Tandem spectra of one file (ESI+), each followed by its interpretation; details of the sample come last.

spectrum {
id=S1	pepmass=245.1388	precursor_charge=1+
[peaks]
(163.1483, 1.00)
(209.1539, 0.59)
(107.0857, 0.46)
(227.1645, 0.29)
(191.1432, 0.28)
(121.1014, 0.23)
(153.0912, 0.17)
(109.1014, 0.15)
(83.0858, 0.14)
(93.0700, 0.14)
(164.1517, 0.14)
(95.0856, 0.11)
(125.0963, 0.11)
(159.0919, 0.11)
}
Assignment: Tentative composition C12H21O5+. Retention 2.7 min.

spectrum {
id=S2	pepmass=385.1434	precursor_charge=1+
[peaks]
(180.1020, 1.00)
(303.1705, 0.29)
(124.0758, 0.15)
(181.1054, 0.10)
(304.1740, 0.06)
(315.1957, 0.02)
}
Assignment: Tentative formulas, best first: C17H25N2O6S+ (score 0.70, explains 77%). Top candidate: [M+H]+ of C17H24N2O6S. Assuming C17H25N2O6S+: main product ions: 303.1705 C17H23N2O3+, 180.1020 C10H14NO2+, 124.0758 C7H10NO+. Retention 2.8 min.

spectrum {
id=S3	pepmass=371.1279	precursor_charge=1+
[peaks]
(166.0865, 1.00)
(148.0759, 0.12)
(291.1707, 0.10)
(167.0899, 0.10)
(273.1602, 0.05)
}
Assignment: Precursor loses SO3 to 291.1707. Fragments with one fitting formula: 166.0865 C9H12NO2+. Tentative formulas, best first: C16H23N2O6S+ (score 0.46, explains 85%). Retention 2.7 min.

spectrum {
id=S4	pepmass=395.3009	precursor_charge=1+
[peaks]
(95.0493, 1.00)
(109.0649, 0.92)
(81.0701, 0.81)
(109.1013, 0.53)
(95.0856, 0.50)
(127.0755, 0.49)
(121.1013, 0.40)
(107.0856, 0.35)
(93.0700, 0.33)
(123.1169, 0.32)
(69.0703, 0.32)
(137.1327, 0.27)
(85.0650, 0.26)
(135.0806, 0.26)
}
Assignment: Fragments with one fitting formula: 137.1327 C10H17+, 135.0806 C9H11O+, 127.0755 C7H11O2+, 123.1169 C9H15+, 109.1013 C8H13+, 109.0649 C7H9O+, 107.0856 C8H11+, 95.0856 C7H11+, 95.0493 C6H7O+, 93.0700 C7H9+, 85.0650 C5H9O+, 81.0701 C6H9+, 69.0703 C5H9+. Retention 2.8 min.

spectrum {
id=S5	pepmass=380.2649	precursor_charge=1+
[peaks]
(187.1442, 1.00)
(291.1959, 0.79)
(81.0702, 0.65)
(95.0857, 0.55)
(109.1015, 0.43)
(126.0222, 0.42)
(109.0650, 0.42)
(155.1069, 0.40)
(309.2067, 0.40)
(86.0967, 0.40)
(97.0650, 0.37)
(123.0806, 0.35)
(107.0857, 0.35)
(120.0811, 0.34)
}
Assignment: Tentative composition C18H38NO7+. (p = 0.78). Retention 2.7 min.
Peaks: 309.2067 = C18H29O4+ (H9NO3 lost) | 291.1959 = C18H27O3+ (H11NO4 lost) | 155.1069 = C9H15O2+ | 123.0806 = C8H11O+ | 109.1015 = C8H13+ | 109.0650 = C7H9O+ | 107.0857 = C8H11+ | 97.0650 = C6H9O+ | 95.0857 = C7H11+ | 81.0702 = C6H9+

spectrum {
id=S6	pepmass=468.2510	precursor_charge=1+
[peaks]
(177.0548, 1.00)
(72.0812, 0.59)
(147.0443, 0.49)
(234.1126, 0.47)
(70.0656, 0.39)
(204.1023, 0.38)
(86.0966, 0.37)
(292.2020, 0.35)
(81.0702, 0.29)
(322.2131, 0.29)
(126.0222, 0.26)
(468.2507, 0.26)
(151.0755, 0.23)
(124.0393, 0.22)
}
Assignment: Ion C26H34N3O5+, likely [M+H]+ of C26H33N3O5; structure open. (p = 0.95). Retention 2.7 min.
Candidates for C26H33N3O5 [M+H]+, with the chance of each: 6% COc1cc(C=CC(=O)N(CCCCN)CCCNC(=O)C=Cc2ccc(O)cc2)ccc1O | 5% COc1cc(C=CC(=O)NCCCN(CCCCN)C(=O)C=Cc2ccc(O)cc2)ccc1O | 4% COc1cc(C=CC(=O)N(CCCN)CCCCNC(=O)C=Cc2ccc(O)cc2)ccc1O | 4% COc1cc(C=CC(=O)NCCCNCCCCNC(=O)C=Cc2ccc(O)cc2)ccc1O | 81% something else
Peaks: 468.2507 = precursor | 322.2131 = C17H28N3O3+ | 292.2020 = C16H26N3O2+ | 234.1126 = C13H16NO3+ | 204.1023 = C12H14NO2+ | 177.0548 = C10H9O3+ | 151.0755 = C9H11O2+ | 147.0443 = C9H7O2+ | 124.0393 = C6H6NO2+ | 86.0966 = C5H12N+ | 81.0702 = C6H9+ | 72.0812 = C4H10N+ | 70.0656 = C4H8N+

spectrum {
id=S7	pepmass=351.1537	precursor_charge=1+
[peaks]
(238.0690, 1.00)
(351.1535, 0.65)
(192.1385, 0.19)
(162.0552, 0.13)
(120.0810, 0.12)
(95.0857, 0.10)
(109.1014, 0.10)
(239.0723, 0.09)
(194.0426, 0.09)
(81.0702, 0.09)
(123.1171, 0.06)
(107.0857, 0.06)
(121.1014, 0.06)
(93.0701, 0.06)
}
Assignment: Ion C15H24N2NaO6+, likely [M+Na]+ of C15H24N2O6; structure open. Likely class: Carboxylic acids and derivatives. Another ion of the same compound would help confirm this. (p = 0.76). Retention 2.6 min.
Peaks: 351.1535 = precursor | 238.0690 = C9H13NNaO5+ | 194.0426 = C7H9NNaO4+ | 192.1385 = C12H18NO+ | 162.0552 = C9H8NO2+ | 123.1171 = C9H15+ | 120.0810 = C8H10N+ | 109.1014 = C8H13+ | 107.0857 = C8H11+ | 95.0857 = C7H11+ | 93.0701 = C7H9+ | 81.0702 = C6H9+

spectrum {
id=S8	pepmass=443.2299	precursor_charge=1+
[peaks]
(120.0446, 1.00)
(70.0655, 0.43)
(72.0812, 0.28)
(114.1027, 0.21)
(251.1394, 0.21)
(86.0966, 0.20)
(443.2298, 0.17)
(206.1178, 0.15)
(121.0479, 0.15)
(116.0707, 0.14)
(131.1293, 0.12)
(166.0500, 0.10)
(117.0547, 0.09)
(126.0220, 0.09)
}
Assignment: Ion C23H31N4O5+, likely [M+H]+ of C23H30N4O5; structure open. This scan alone may not settle the call. (p = 0.92). Retention 2.8 min.
Peaks: 443.2298 = precursor | 251.1394 = C13H19N2O3+ | 206.1178 = C12H16NO2+ | 166.0500 = C8H8NO3+ | 131.1293 = C5H15N4+ | 120.0446 = C7H6NO+ | 117.0547 = C5H9O3+ | 116.0707 = C5H10NO2+ | 114.1027 = C5H12N3+ | 86.0966 = C5H12N+ | 72.0812 = C4H10N+ | 70.0655 = C4H8N+

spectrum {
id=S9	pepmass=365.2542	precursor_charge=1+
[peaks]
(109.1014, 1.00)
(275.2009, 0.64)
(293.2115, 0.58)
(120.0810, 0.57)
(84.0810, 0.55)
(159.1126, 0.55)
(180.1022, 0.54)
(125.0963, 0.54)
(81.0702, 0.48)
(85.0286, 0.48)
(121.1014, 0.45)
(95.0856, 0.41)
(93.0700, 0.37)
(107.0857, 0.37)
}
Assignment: Fragments with one fitting formula: 159.1126 C7H15N2O2+, 125.0963 C8H13O+, 120.0810 C8H10N+, 109.1014 C8H13+, 107.0857 C8H11+, 95.0856 C7H11+, 93.0700 C7H9+, 85.0286 C4H5O2+, 84.0810 C5H10N+, 81.0702 C6H9+. Retention 2.7 min.

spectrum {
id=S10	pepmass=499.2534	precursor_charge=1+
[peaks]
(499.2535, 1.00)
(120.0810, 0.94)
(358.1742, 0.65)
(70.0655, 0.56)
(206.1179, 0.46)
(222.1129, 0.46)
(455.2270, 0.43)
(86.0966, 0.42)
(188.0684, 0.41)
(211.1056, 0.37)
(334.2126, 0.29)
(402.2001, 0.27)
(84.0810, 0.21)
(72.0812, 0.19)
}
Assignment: Ion C24H36N4NaO6+, likely [M+Na]+ of C24H36N4O6; structure open. This scan alone may not settle the call. (p = 0.90). Retention 2.7 min.
Candidates for C24H36N4O6 [M+Na]+, with the chance of each: 8% CCC(C)C(N)C(=O)NC(C(=O)NC(Cc1ccccc1)C(=O)N1CCCC1C(=O)O)C(C)O (in silico) | 3% CCC(C)C(NC(=O)C(N)C(C)O)C(=O)NC(Cc1ccccc1)C(=O)N1CCCC1C(=O)O (in silico) | 89% something else
Peaks: 499.2535 = precursor | 455.2270 = C22H32N4NaO5+ (C2H4O lost) | 402.2001 = C19H29N3NaO5+ (C5H7NO lost) | 358.1742 = C17H25N3NaO4+ | 334.2126 = C18H28N3O3+ | 222.1129 = C12H16NO3+ | 211.1056 = C8H16N2NaO3+ | 206.1179 = C12H16NO2+ | 188.0684 = C9H11NNaO2+ | 120.0810 = C8H10N+ | 86.0966 = C5H12N+ | 84.0810 = C5H10N+ | 72.0812 = C4H10N+ | 70.0655 = C4H8N+

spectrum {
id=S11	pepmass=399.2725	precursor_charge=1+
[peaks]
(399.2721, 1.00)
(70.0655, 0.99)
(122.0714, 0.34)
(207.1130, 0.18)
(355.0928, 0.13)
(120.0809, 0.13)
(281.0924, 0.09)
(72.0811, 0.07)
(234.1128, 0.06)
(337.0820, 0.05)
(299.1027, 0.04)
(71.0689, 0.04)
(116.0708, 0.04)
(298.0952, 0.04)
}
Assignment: Fragments with one fitting formula: 122.0714 C6H8N3+, 120.0809 C8H10N+, 72.0811 C4H10N+, 70.0655 C4H8N+. Retention 2.8 min.

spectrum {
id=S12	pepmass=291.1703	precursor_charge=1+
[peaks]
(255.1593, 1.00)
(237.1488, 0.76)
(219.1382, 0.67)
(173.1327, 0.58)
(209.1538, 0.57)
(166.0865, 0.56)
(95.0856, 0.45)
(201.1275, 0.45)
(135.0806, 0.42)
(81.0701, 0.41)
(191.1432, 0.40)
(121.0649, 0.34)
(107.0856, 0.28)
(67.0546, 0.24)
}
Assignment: Fragments with one fitting formula: 173.1327 C13H17+, 166.0865 C9H12NO2+, 135.0806 C9H11O+, 121.0649 C8H9O+, 107.0856 C8H11+, 95.0856 C7H11+, 81.0701 C6H9+, 67.0546 C5H7+. Retention 2.8 min.

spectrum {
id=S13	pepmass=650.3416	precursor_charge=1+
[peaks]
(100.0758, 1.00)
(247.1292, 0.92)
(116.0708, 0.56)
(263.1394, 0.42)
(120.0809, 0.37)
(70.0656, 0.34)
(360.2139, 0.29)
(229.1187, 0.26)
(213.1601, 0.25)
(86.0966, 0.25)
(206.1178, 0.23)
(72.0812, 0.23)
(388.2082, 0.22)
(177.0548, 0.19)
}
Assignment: Ion C31H48N5O10+, likely [M+H]+ of C31H47N5O10; structure open. (p = 0.73). Retention 2.8 min.
Peaks: 388.2082 = C17H30N3O7+ | 360.2139 = C16H30N3O6+ | 263.1394 = C14H19N2O3+ | 247.1292 = C10H19N2O5+ | 229.1187 = C10H17N2O4+ | 213.1601 = C11H21N2O2+ | 206.1178 = C12H16NO2+ | 177.0548 = C10H9O3+ | 120.0809 = C8H10N+ | 116.0708 = C5H10NO2+ | 100.0758 = C5H10NO+ | 86.0966 = C5H12N+ | 72.0812 = C4H10N+ | 70.0656 = C4H8N+

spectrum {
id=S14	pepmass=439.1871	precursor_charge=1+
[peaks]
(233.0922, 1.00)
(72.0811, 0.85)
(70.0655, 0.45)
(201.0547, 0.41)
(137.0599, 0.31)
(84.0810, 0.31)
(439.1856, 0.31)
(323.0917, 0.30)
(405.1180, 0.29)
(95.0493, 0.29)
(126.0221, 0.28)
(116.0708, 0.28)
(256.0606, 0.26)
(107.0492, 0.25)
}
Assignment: Tentative composition C24H27N2O6+. (p = 0.51). Retention 2.8 min.
Peaks: 439.1856 = precursor | 323.0917 = C19H15O5+ | 256.0606 = C14H10NO4+ | 233.0922 = C12H13N2O3+ | 201.0547 = C12H9O3+ | 137.0599 = C8H9O2+ | 116.0708 = C5H10NO2+ | 107.0492 = C7H7O+ | 95.0493 = C6H7O+ | 84.0810 = C5H10N+ | 72.0811 = C4H10N+ | 70.0655 = C4H8N+

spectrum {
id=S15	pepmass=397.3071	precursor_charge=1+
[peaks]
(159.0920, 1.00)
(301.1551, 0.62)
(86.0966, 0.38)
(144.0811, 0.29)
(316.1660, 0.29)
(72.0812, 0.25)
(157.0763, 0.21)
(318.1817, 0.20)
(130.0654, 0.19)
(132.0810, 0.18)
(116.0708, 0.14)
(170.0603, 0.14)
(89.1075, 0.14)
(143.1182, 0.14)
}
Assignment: Ion C22H41N2O4+, likely [M+H]+ of C22H40N2O4; structure open. This scan alone may not settle the call. (p = 0.81). Retention 2.7 min.
Peaks: 170.0603 = C11H8NO+ | 159.0920 = C10H11N2+ | 157.0763 = C10H9N2+ | 144.0811 = C10H10N+ | 143.1182 = C7H15N2O+ | 132.0810 = C9H10N+ | 130.0654 = C9H8N+ | 116.0708 = C5H10NO2+ | 89.1075 = C4H13N2+ | 86.0966 = C5H12N+ | 72.0812 = C4H10N+

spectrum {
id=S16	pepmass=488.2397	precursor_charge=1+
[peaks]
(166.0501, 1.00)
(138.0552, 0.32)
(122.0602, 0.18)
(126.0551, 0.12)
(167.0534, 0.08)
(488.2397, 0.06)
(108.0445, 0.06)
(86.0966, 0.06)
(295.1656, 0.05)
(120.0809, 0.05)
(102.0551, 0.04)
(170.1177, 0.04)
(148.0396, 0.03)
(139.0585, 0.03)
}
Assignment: Tentative formulas, best first: C25H34N3O7+ (score 0.50, explains 92%). Top candidate: [M+H]+ of C25H33N3O7. Assuming C25H34N3O7+: fragments: 295.1656 C15H23N2O4+, 166.0501 C8H8NO3+, 138.0552 C7H8NO2+, 126.0551 C6H8NO2+, 122.0602 C7H8NO+, 120.0809 C8H10N+, 108.0445 C6H6NO+, 86.0966 C5H12N+. Retention 2.8 min.

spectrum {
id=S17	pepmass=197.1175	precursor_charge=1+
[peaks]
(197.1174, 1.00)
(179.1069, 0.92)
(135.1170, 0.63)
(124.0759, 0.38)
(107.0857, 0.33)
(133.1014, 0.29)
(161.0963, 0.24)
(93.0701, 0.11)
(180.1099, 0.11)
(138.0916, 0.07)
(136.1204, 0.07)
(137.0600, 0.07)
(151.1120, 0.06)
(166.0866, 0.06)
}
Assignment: [M+H]+ of C11H16O3, probably Loliolide, CC1(C)CC(O)CC2(C)OC(=O)C=C12. Likely class: Benzofurans. (p = 0.83). Retention 2.7 min.
Candidates for C11H16O3 [M+H]+, with the chance of each: 83% Loliolide, CC1(C)CC(O)CC2(C)OC(=O)C=C12 | 17% something else
Peaks: 197.1174 = precursor | 179.1069 = C11H15O2+ (H2O lost) | 161.0963 = C11H13O+ (2 H2O lost) | 151.1120 = C10H15O+ (CH2O2 lost) | 137.0600 = C8H9O2+ (C3H8O lost) | 135.1170 = C10H15+ (CH2O3 lost) | 133.1014 = C10H13+ (CH2O2 + H2O lost) | 107.0857 = C8H11+ (C3H6O3 lost) | 93.0701 = C7H9+

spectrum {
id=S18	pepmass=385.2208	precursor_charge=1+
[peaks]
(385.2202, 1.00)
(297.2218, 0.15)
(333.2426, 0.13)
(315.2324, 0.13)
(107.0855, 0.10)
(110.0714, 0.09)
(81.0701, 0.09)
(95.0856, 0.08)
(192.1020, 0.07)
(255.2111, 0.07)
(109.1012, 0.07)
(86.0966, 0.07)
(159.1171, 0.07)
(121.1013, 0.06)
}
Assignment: Fragments with one fitting formula: 159.1171 C12H15+, 110.0714 C5H8N3+, 109.1012 C8H13+, 107.0855 C8H11+, 95.0856 C7H11+, 86.0966 C5H12N+, 81.0701 C6H9+. Retention 2.7 min.

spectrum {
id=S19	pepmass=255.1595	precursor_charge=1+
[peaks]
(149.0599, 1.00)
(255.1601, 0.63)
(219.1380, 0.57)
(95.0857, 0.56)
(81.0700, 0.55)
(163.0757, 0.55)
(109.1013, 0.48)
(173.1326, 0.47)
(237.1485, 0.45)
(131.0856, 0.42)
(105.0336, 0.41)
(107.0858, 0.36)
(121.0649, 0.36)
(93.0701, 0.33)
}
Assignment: The ion is C14H23O4+. (p = 1.00). Retention 2.8 min.
Peaks: 255.1601 = precursor | 237.1485 = C14H21O3+ (H2O lost) | 219.1380 = C14H19O2+ (2 H2O lost) | 173.1326 = C13H17+ (CH6O4 lost) | 131.0856 = C10H11+ | 121.0649 = C8H9O+ | 109.1013 = C8H13+ | 107.0858 = C8H11+ | 105.0336 = C7H5O+ | 95.0857 = C7H11+ | 93.0701 = C7H9+ | 81.0700 = C6H9+

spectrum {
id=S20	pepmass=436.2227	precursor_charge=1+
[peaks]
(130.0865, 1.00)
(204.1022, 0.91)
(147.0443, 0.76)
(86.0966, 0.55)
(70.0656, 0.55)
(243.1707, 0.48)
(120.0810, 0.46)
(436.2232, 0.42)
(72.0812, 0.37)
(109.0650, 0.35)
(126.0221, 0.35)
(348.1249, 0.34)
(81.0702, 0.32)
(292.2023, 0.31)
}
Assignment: Tentative composition C25H30N3O4+. This scan alone may not settle the call. (p = 0.75). Retention 2.7 min.
Peaks: 436.2232 = precursor | 243.1707 = C12H23N2O3+ | 204.1022 = C12H14NO2+ | 147.0443 = C9H7O2+ | 130.0865 = C6H12NO2+ | 120.0810 = C8H10N+ | 109.0650 = C7H9O+ | 86.0966 = C5H12N+ | 81.0702 = C6H9+ | 72.0812 = C4H10N+ | 70.0656 = C4H8N+

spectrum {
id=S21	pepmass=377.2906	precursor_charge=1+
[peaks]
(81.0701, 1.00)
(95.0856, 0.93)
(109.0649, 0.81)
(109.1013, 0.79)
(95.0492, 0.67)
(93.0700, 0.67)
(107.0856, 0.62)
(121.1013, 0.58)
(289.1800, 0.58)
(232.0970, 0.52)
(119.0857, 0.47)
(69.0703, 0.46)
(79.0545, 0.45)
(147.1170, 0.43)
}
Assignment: Fragments with one fitting formula: 147.1170 C11H15+, 119.0857 C9H11+, 109.1013 C8H13+, 109.0649 C7H9O+, 107.0856 C8H11+, 95.0856 C7H11+, 95.0492 C6H7O+, 93.0700 C7H9+, 81.0701 C6H9+, 79.0545 C6H7+, 69.0703 C5H9+. Retention 2.8 min.

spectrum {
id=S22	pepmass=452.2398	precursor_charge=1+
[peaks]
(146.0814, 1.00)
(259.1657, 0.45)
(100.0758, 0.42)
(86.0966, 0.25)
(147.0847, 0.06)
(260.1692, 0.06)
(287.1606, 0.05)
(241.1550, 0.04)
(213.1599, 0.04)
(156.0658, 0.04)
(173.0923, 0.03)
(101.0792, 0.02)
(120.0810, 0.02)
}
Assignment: Ion C22H34N3O7+, likely [M+H]+ of C22H33N3O7; structure open. Likely class: Carboxylic acids and derivatives. (p = 0.90). Retention 2.7 min.
Peaks: 287.1606 = C13H23N2O5+ | 259.1657 = C12H23N2O4+ | 241.1550 = C12H21N2O3+ | 146.0814 = C6H12NO3+ | 100.0758 = C5H10NO+ | 86.0966 = C5H12N+

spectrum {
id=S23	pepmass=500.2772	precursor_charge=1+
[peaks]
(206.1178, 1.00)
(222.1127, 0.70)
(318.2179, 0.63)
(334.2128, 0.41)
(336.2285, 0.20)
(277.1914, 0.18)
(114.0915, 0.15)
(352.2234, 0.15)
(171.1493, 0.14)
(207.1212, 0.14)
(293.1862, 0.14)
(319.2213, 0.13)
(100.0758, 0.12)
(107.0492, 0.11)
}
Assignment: Ion C27H38N3O6+, likely [M+H]+ of C27H37N3O6; structure open. Likely class: Phenols. (p = 0.80). Retention 2.8 min.
Candidates for C27H37N3O6 [M+H]+, with the chance of each: 11% CC(=O)NCCCCN(CCCNC(=O)CCc1ccc(O)cc1)C(=O)CCc1ccc(O)c(O)c1 (in silico) | 3% CC(=O)NCCCCN(CCCNC(=O)CCc1ccc(O)c(O)c1)C(=O)CCc1ccc(O)cc1 (in silico) | 86% something else
Peaks: 352.2234 = C18H30N3O4+ | 336.2285 = C18H30N3O3+ | 334.2128 = C18H28N3O3+ | 318.2179 = C18H28N3O2+ | 293.1862 = C16H25N2O3+ | 277.1914 = C16H25N2O2+ | 222.1127 = C12H16NO3+ | 206.1178 = C12H16NO2+ | 171.1493 = C9H19N2O+ | 114.0915 = C6H12NO+ | 107.0492 = C7H7O+ | 100.0758 = C5H10NO+

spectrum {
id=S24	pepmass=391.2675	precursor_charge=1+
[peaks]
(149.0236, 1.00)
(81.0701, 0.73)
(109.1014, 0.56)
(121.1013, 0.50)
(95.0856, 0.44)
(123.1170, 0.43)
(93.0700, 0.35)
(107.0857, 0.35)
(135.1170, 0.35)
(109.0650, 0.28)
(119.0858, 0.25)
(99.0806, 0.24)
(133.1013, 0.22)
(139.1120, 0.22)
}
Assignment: Fragments with one fitting formula: 139.1120 C9H15O+, 135.1170 C10H15+, 133.1013 C10H13+, 123.1170 C9H15+, 119.0858 C9H11+, 109.1014 C8H13+, 109.0650 C7H9O+, 107.0857 C8H11+, 99.0806 C6H11O+, 95.0856 C7H11+, 93.0700 C7H9+, 81.0701 C6H9+. Retention 2.8 min.

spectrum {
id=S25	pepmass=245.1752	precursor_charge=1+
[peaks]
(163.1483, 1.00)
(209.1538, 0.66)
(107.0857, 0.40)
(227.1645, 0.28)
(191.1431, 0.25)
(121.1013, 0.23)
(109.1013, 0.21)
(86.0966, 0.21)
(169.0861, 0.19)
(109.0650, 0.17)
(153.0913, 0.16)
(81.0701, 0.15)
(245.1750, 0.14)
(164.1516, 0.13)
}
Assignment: Precursor loses H2O to 227.1645, 2 H2O to 209.1538, 3 H2O to 191.1431. Fragments with one fitting formula: 109.1013 C8H13+, 86.0966 C5H12N+, 81.0701 C6H9+. Retention 2.7 min.

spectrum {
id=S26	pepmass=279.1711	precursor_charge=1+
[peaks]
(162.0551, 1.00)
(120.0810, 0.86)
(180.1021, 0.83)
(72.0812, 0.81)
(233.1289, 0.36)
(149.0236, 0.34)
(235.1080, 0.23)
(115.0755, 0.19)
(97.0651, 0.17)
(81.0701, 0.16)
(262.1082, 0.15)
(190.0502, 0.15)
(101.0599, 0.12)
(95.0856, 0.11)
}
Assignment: Tentative composition C15H23N2O3+. Likely class: Carboxylic acids and derivatives. (p = 0.56). Retention 2.7 min.
Candidates for C15H22N2O3 [M+H]+, with the chance of each: 35% COC(=O)C(Cc1ccccc1)NC(=O)C(N)C(C)C | 65% something else
Peaks: 235.1080 = C12H15N2O3+ (C3H8 lost) | 233.1289 = C13H17N2O2+ (C2H6O lost) | 180.1021 = C10H14NO2+ (C5H9NO lost) | 162.0551 = C9H8NO2+ | 149.0236 = C8H5O3+ | 120.0810 = C8H10N+ | 115.0755 = C6H11O2+ | 101.0599 = C5H9O2+ | 97.0651 = C6H9O+ | 95.0856 = C7H11+ | 81.0701 = C6H9+ | 72.0812 = C4H10N+

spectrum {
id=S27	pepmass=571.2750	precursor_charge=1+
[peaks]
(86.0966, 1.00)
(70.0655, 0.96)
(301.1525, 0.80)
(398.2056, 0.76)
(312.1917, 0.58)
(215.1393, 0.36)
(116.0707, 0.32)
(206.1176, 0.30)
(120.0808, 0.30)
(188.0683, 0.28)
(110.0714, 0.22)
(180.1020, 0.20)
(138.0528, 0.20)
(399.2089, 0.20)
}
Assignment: Ion C27H40N4NaO8+, likely [M+Na]+ of C27H40N4O8; structure open. Likely class: Carboxylic acids and derivatives. Another ion of the same compound would help confirm this. (p = 0.89). Retention 2.8 min.
Peaks: 398.2056 = C20H29N3NaO4+ | 312.1917 = C15H26N3O4+ | 301.1525 = C15H22N2NaO3+ | 215.1393 = C10H19N2O3+ | 206.1176 = C12H16NO2+ | 188.0683 = C9H11NNaO2+ | 180.1020 = C10H14NO2+ | 138.0528 = C5H9NNaO2+ | 120.0808 = C8H10N+ | 116.0707 = C5H10NO2+ | 110.0714 = C5H8N3+ | 86.0966 = C5H12N+ | 70.0655 = C4H8N+

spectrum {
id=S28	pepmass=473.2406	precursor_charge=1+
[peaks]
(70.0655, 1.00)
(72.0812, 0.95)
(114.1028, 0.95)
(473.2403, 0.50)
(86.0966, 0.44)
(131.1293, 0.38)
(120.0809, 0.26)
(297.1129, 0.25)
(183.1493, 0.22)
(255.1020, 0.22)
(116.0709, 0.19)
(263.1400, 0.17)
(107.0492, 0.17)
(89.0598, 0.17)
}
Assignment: Ion C24H33N4O6+, likely [M+H]+ of C24H32N4O6; structure open. This scan alone may not settle the call. (p = 0.88). Retention 2.7 min.
Peaks: 473.2403 = precursor | 297.1129 = C18H17O4+ | 263.1400 = C14H19N2O3+ | 255.1020 = C16H15O3+ | 183.1493 = C10H19N2O+ | 131.1293 = C5H15N4+ | 120.0809 = C8H10N+ | 116.0709 = C5H10NO2+ | 114.1028 = C5H12N3+ | 107.0492 = C7H7O+ | 86.0966 = C5H12N+ | 72.0812 = C4H10N+ | 70.0655 = C4H8N+

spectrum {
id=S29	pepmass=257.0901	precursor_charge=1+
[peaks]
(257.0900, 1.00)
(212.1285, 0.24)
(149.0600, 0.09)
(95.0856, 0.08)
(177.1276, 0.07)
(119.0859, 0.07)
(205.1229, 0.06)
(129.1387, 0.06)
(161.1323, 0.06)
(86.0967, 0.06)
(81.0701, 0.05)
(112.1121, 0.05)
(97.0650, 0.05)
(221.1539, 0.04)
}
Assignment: Ion C12H14N2NaO3+, likely [M+Na]+ of C12H14N2O3; structure open. Another ion of the same compound would help confirm this. (p = 0.76). Retention 2.6 min.
Peaks: 257.0900 = precursor | 149.0600 = C9H9O2+ | 119.0859 = C9H11+ | 97.0650 = C6H9O+ | 95.0856 = C7H11+ | 81.0701 = C6H9+

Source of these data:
Source: Mus musculus
MS platform: Q Exactive
Study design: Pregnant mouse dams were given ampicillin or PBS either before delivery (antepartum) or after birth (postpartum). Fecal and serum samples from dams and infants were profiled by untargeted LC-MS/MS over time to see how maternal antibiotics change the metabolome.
Method: C18 positive mode DDA Q Exactive
Material: feces
Dataset: Maternal Infant Mouse Antibiotics
MassIVE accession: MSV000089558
